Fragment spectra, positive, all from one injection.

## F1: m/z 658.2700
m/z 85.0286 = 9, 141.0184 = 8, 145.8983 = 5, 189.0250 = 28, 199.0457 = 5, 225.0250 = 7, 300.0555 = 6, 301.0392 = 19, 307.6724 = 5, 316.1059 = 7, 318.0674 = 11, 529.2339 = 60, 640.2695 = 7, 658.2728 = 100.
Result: Small ions: 141.0184 C6H5O4+, 85.0286 C4H5O2+. No confident formula. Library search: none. Elutes at 259 s.

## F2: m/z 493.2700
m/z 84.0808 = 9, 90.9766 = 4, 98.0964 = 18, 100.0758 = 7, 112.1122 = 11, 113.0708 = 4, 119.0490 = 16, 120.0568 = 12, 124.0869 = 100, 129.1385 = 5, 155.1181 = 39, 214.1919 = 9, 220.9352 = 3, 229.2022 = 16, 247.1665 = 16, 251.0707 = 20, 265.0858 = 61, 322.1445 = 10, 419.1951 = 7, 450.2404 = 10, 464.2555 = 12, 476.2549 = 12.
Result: Small ions: 155.1181 C8H15N2O+, 124.0869 C6H10N3+, 112.1122 C7H14N+, 100.0758 C5H10NO+, 98.0964 C6H12N+, 84.0808 C5H10N+. No confident formula. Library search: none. Elutes at 466 s.

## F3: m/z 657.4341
m/z 321.1671 = 64 "C16H26NaO5+", 377.1934 = 11 "C19H30NaO6+", 657.4345 = 100 "C37H62NaO8+ precursor".
Result: Best ion formula, uncertain: C37H62NaO8+. Estimated probability 0.66. Elutes at 354 s.

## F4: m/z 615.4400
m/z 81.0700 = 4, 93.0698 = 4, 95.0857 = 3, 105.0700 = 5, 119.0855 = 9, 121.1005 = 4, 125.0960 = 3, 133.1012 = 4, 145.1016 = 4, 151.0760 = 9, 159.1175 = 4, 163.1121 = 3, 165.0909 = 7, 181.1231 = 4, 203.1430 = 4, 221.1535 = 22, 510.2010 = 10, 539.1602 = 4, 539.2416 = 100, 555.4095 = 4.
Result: Small ions: 151.0760 C9H11O2+, 119.0855 C9H11+. No confident formula. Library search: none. Elutes at 345 s.

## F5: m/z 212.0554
m/z 95.0492 = 23 "C6H7O+", 110.0599 = 39 "C6H8NO+", 122.0600 = 13 "C7H8NO+ (C2H2O4 lost)", 123.0439 = 14 "C7H7O2+ (C2H3NO3 lost)", 130.0862 = 13, 138.0546 = 5 "C7H8NO2+ (C2H2O3 lost)", 149.0474 = 4, 151.0262 = 5, 166.0501 = 100 "C8H8NO3+ (CH2O2 lost)", 194.0449 = 70 "C9H8NO4+ (H2O lost)".
Result: Likely DIMBOA, COc1ccc2c(c1)OC(O)C(=O)N2O (C9H9NO5, [M+H]+). Likely class: Benzoxazines. Estimated probability 0.80. Elutes at 271 s.
Chance of each structure for C9H9NO5 [M+H]+: DIMBOA, COc1ccc2c(c1)OC(O)C(=O)N2O: 0.80 | other: 0.20

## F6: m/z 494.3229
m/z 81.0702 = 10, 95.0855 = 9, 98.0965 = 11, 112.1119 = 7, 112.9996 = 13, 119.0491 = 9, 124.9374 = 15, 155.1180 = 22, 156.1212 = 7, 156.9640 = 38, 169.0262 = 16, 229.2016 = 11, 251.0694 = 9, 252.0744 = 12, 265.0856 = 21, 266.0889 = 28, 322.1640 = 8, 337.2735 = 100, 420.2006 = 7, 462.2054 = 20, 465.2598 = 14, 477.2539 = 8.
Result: Best ion formula, uncertain: C24H49NO7P+. A better scan would help confirm this. Elutes at 319 s.

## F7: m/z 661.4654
m/z 197.0806 = 2, 313.2741 = 2, 349.1991 = 52 "C18H30NaO5+", 405.2260 = 20 "C21H34NaO6+", 661.4655 = 100 "C37H66NaO8+ precursor".
Result: C37H66NaO8+; most likely C37H66O8 as [M+Na]+. No structure assigned. Likely class: Fatty Acyls. Estimated probability 0.95. Elutes at 374 s.
Chance of each structure for C37H66O8 [M+Na]+: CCCCCCCCCCCCCCCC(=O)OCC(O)COC(=O)CC=CCC1C(O)CC(O)C1C=CC(O)CCCCC: 0.17 | CCCCCC(O)C=CC1C(O)CC(O)C1CC=CCC(=O)OCC(O)COC(=O)CCCCCCCCCCCCC(C)C: 0.15 | other: 0.68

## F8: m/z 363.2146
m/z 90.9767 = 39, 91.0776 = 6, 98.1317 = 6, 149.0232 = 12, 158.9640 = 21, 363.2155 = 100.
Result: Best ion formula, uncertain: C19H32NaO5+. Another ion of the same compound would help confirm this. Elutes at 271 s.

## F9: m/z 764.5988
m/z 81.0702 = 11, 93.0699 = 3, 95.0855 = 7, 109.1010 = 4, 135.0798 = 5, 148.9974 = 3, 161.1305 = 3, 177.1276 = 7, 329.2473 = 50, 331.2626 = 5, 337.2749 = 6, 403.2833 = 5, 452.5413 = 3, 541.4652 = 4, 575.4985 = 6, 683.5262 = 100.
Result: Small ions: 95.0855 C7H11+, 81.0702 C6H9+. No confident formula. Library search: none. Elutes at 416 s.

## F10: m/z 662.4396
m/z 81.0700 = 42 "C6H9+", 83.0856 = 29 "C6H11+", 93.0698 = 22 "C7H9+", 95.0855 = 30 "C7H11+", 97.1014 = 24 "C7H13+", 107.0856 = 22 "C8H11+", 109.1014 = 19 "C8H13+", 121.1013 = 12 "C9H13+", 123.1168 = 10 "C9H15+", 125.0960 = 32 "C8H13O+", 135.0807 = 8 "C9H11O+", 135.1167 = 8 "C10H15+", 149.1328 = 26 "C11H17+", 167.1433 = 16 "C11H19O+", 184.0733 = 29 "C5H15NO4P+", 203.1274 = 19 "C10H19O4+", 228.1958 = 9 "C13H26NO2+", 241.1798 = 34 "C14H25O3+", 259.1899 = 15 "C14H27O4+", 306.2785 = 59 "C20H36NO+", 337.2724 = 11 "C21H37O3+", 521.4154 = 100.
Result: Ion formula C34H65NO9P+; adduct and structure open. Likely class: Glycerophospholipids. Estimated probability 0.97. Elutes at 326 s.

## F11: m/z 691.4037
m/z 81.0700 = 7 "C6H9+", 83.0856 = 2 "C6H11+", 85.0285 = 4 "C4H5O2+", 91.0390 = 1 "C3H7O3+", 95.0854 = 7 "C7H11+", 96.0893 = 1, 97.0287 = 1 "C5H5O2+", 101.0234 = 1 "C4H5O3+", 109.1013 = 8 "C8H13+", 123.1164 = 1 "C9H15+", 127.0396 = 1 "C6H7O3+", 146.9812 = 1, 184.0729 = 1, 195.1010 = 1 "C11H15O3+", 243.0855 = 1 "C11H15O6+", 413.1789 = 19 "C18H30NaO9+", 519.2918 = 18 "C27H44NaO8+", 529.3528 = 1 "C32H49O6+", 560.9954 = 1, 576.5053 = 18, 585.8026 = 1, 691.4037 = 100 "C36H60NaO11+ precursor".
Result: Best ion formula, uncertain: C36H60NaO11+. Estimated probability 0.60. Elutes at 328 s.

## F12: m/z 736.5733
m/z 81.0700 = 9 "C6H9+", 93.0698 = 5 "C7H9+", 95.0855 = 7 "C7H11+", 135.0802 = 8 "C9H11O+", 177.1278 = 10 "C12H17O+", 179.1431 = 8 "C12H19O+", 203.1429 = 6 "C14H19O+", 273.2205 = 5 "C19H29O+", 301.2154 = 30 "C20H29O2+", 303.2316 = 5 "C20H31O2+", 337.2735 = 9 "C21H37O3+", 491.3712 = 5 "C30H51O5+", 655.4937 = 100 "C41H67O6+ (C2H11NO2 lost)".
Result: C43H78NO8+; most likely C43H74O8 as [M+NH4]+. No structure assigned. Estimated probability 0.75. Elutes at 393 s.

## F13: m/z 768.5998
m/z 94.0652 = 7 "C6H8N+", 119.0853 = 13 "C9H11+", 131.0855 = 4 "C10H11+", 231.2111 = 6 "C17H27+", 243.2111 = 4, 248.2361 = 7, 260.2370 = 100 "C18H30N+", 262.2530 = 12 "C18H32N+", 278.2468 = 6 "C18H32NO+", 414.8216 = 4, 570.5198 = 7, 572.5345 = 4, 588.5333 = 4.
Result: Tentatively the lipid HexCer 38:3;O3 (C44H81NO9, [M+H]+). Estimated probability 0.79. Elutes at 411 s.

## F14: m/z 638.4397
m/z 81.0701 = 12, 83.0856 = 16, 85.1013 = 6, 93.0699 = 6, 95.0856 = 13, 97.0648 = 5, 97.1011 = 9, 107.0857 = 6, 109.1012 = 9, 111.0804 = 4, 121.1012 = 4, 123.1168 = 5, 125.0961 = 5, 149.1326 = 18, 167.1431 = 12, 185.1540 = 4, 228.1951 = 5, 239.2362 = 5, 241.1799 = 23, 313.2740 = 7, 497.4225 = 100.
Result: Ion formula C32H65NO9P+; adduct and structure open. Elutes at 334 s.

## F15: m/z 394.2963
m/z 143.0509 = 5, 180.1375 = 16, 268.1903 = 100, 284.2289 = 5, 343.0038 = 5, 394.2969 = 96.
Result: Tentative formulas, best first: C23H40NO4+ (48% of fragment height). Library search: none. Elutes at 270 s.

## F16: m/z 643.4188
m/z 81.0702 = 3 "C6H9+", 89.0597 = 3, 95.0856 = 2, 121.1014 = 2, 243.7232 = 2, 274.1169 = 2, 307.1511 = 54 "C15H24NaO5+", 362.9388 = 2, 363.1790 = 4, 406.4959 = 2, 482.2270 = 2, 531.3666 = 3, 546.4472 = 2, 643.4182 = 100 "C36H60NaO8+ precursor".
Result: C36H60NaO8+; most likely C36H60O8 as [M+Na]+. No structure assigned. Estimated probability 0.76. Elutes at 346 s.

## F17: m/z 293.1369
m/z 81.0699 = 21 "C6H9+", 88.0260 = 5, 95.0490 = 8 "C6H7O+", 105.0699 = 10 "C8H9+", 107.0857 = 11 "C8H11+", 114.0628 = 7, 119.0860 = 10 "C9H11+", 123.1169 = 8 "C9H15+", 133.1006 = 6 "C10H13+", 145.1011 = 7 "C11H13+", 163.1113 = 8 "C11H15O+", 257.1904 = 8, 275.2006 = 30, 293.1373 = 100 "C14H22NaO5+ precursor".
Result: C14H22NaO5+; most likely C14H22O5 as [M+Na]+. No structure assigned. Another ion of the same compound would help confirm this. Estimated probability 0.77. Elutes at 275 s.

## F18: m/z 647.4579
m/z 194.7859 = 3, 217.0805 = 4, 348.3966 = 3, 385.2281 = 5, 411.0407 = 4, 423.2083 = 11 "C26H32O3P+", 479.2698 = 27 "C30H40O3P+", 535.3331 = 100 "C34H48O3P+", 541.4681 = 3, 591.3961 = 33 "C38H56O3P+ (C4H8 lost)".
Result: Likely Irgafos 168, CC(C)(C)c1ccc(OP(Oc2ccc(C(C)(C)C)cc2C(C)(C)C)Oc2ccc(C(C)(C)C)cc2C(C)(C)C)c(C(C)(C)C)c1 (C42H63O3P, [M+H]+). Likely class: Benzene and substituted derivatives. Estimated probability 0.81. Elutes at 439 s.
Chance of each structure for C42H63O3P [M+H]+: Irgafos 168, CC(C)(C)c1ccc(OP(Oc2ccc(C(C)(C)C)cc2C(C)(C)C)Oc2ccc(C(C)(C)C)cc2C(C)(C)C)c(C(C)(C)C)c1: 0.81 | other: 0.19

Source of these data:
Species: Zea mays, Bacillus subtilis
Acquired on: Q-Exactive
Preparation in this study: Plant tissue extracts analysed by untargeted LC-MS/MS on a Q-Exactive.
Sample metadata: time: time point T4; material: sprout
Study: Corn Time Laps II
Keywords: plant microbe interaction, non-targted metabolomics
